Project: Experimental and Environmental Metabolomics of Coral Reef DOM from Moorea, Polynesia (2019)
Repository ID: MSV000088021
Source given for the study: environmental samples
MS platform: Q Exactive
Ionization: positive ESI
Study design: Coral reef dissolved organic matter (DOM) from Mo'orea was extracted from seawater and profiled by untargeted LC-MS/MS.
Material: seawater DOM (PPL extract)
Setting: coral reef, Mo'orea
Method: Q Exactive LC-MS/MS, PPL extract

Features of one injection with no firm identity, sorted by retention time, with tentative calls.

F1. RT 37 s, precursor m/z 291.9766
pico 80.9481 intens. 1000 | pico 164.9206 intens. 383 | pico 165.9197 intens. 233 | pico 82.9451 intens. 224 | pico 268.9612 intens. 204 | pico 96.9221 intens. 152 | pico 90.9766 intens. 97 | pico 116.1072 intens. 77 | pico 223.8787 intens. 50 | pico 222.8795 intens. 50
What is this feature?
Likely inorganic or metal-containing ion. Estimated probability 0.80.

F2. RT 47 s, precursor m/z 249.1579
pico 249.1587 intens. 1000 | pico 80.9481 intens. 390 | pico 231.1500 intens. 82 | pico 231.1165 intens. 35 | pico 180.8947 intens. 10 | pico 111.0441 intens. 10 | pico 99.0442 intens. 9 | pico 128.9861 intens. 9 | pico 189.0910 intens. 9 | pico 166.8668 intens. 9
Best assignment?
Tentative composition C12H22N2NaO2+. Another ion of the same compound would help confirm this.

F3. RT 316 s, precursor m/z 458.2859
pico 182.1177 intens. 1000 C10H16NO2+ | pico 178.0863 intens. 661 C10H12NO2+ | pico 423.1671 intens. 561 | pico 458.2927 intens. 498 | pico 101.0598 intens. 497 C5H9O2+ | pico 86.0601 intens. 453 C4H8NO+ | pico 426.2599 intens. 433 C21H36N3O6+ (CH4O lost) | pico 405.1542 intens. 428 | pico 309.1809 intens. 417 C16H25N2O4+ | pico 228.1234 intens. 394 C11H18NO4+
Best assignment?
Tentative composition C22H40N3O7+. Estimated probability 0.56.
